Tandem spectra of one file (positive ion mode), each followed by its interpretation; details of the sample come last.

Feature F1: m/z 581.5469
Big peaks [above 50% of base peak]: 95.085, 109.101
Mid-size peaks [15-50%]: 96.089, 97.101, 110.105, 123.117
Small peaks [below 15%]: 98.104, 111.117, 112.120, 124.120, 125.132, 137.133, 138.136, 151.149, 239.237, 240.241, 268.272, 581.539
Fragments with one fitting formula: 137.133 C10H17+, 123.117 C9H15+, 111.117 C8H15+, 109.101 C8H13+, 97.101 C7H13+, 95.085 C7H11+. Formula candidates: C37H73O4+ (score 0.18, explains 64%). Observed at 3805 s.

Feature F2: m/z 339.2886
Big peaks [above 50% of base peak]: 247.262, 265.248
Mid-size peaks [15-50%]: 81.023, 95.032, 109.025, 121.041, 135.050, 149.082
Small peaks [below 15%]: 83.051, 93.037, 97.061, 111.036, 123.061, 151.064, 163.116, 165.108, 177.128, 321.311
Ion formula probably C21H39O3+. A better scan would help confirm this. Much of the strong signal is not assigned to this ion. Observed at 3812 s.

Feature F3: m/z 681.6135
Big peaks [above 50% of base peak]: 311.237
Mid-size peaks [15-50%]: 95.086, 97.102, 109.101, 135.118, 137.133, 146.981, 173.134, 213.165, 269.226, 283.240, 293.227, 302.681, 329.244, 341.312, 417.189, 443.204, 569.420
Fragments with one fitting formula: 137.133 C10H17+, 135.118 C10H15+, 109.101 C8H13+, 97.102 C7H13+, 95.086 C7H11+. Observed at 3814 s.

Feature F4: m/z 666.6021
Big peaks [above 50% of base peak]: 648.629
Mid-size peaks [15-50%]: 284.295 [C18H38NO+], 311.295 [C20H39O2+], 339.290 [C21H39O3+], 367.321 [C23H43O3+]
Small peaks [below 15%]: 95.086, 97.101, 109.101, 266.285 [C18H36N+], 309.278, 497.272, 498.277, 553.340, 554.340, 610.402, 630.619, 631.568 [C41H75O4+], 649.551
Composition C41H80NO5+; not identified further. Estimated probability 0.99. Observed at 3816 s.

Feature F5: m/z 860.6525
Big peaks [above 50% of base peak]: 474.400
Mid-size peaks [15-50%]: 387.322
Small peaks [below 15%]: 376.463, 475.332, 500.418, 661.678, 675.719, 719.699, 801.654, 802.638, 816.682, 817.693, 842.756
Composition C51H91NO7P+; not identified further. A better scan would help confirm this. Estimated probability 0.91. Observed at 3819 s.

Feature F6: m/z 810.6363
Big peaks [above 50% of base peak]: 474.411, 669.679
Mid-size peaks [15-50%]: 392.322, 630.673, 751.604 [C45H84O6P+], 792.705
Small peaks [below 15%]: 337.294, 418.368 [C27H48NO2+], 419.377 [C27H49NO2+•], 420.334, 446.352, 448.407, 449.399 [C29H53O3+], 472.411, 627.611 [C43H79O2+], 648.693, 750.684, 766.656
A weak lead: PE 42:2, C47H90NO8P, [M+H-H2O]+. Estimated probability 0.58. Observed at 3824 s.

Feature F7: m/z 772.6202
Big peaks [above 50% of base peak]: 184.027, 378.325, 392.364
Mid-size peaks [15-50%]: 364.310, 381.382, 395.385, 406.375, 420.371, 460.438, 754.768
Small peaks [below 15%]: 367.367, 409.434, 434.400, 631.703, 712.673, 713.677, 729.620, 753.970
A weak lead: PC 36:0, C44H88NO8P, [M+H-H2O]+. Observed at 3830 s.

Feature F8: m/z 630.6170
Big peaks [above 50% of base peak]: 264.269 [C18H34N+]
Mid-size peaks [15-50%]: 282.280 [C18H36NO+]
Small peaks [below 15%]: 252.269 [C17H34N+], 612.609, 630.616 [precursor]
A weak lead: Cer 42:2;O2, C42H81NO3, [M+H-H2O]+. Estimated probability 0.67. Observed at 3832 s.

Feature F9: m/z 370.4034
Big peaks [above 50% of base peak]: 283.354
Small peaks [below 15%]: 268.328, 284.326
Composition C24H52NO+; not identified further. A better scan would help confirm this. Much of the strong signal is not assigned to this ion. Observed at 3833 s.

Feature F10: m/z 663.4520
Big peaks [above 50% of base peak]: 95.085 [C7H11+], 97.101 [C7H13+], 109.101 [C8H13+], 266.285
Mid-size peaks [15-50%]: 96.089, 111.117 [C8H15+], 121.101 [C9H13+], 123.117 [C9H15+], 135.117 [C10H15+], 137.133 [C10H17+], 149.133 [C11H17+], 265.253 [C18H33O+], 266.258, 495.267 [C30H40O4P+], 551.328 [C34H48O4P+], 607.393 [C38H56O4P+], 644.634, 645.638
Composition C42H64O4P+; not identified further. A better scan would help confirm this. Estimated probability 0.95. Observed at 3834 s.

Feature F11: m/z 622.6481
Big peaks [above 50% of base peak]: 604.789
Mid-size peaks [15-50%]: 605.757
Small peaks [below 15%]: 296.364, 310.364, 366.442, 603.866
Composition C41H84NO2+; not identified further. A better scan would help confirm this. Observed at 3842 s.

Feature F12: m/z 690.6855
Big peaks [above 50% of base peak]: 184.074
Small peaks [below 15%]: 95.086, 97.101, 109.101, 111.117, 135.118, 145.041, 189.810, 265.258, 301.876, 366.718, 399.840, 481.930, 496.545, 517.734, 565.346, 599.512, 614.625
Fragments with one fitting formula: 111.117 C8H15+, 109.101 C8H13+, 97.101 C7H13+, 95.086 C7H11+. Observed at 3844 s.

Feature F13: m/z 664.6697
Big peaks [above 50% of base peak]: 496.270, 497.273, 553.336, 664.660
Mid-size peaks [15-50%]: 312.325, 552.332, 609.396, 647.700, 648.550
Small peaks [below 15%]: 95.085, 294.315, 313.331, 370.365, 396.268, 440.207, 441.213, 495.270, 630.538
Reads as inorganic or metal-containing ion. A better scan would help confirm this. Estimated probability 0.78. Observed at 3847 s.

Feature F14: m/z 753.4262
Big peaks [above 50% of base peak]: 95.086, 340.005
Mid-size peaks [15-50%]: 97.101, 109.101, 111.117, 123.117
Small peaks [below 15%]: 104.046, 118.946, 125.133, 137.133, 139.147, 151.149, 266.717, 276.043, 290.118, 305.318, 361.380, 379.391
Fragments with one fitting formula: 137.133 C10H17+, 125.133 C9H17+, 123.117 C9H15+, 111.117 C8H15+, 109.101 C8H13+, 97.101 C7H13+, 95.086 C7H11+. Observed at 3849 s.

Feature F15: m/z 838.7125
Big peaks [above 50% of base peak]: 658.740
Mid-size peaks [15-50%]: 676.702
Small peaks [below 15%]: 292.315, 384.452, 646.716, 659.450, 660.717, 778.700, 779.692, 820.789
Composition C50H96NO8+; not identified further. A better scan would help confirm this. Observed at 3863 s.

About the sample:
Organism: Homo sapiens
Instrument: LTQ Orbitrap Velos
Method: lipidomics, positive mode
Treatment: MERS-CoV delta4b mutant infection
Material: Calu-3 2B4 cells
Time: 0 hours
Dataset: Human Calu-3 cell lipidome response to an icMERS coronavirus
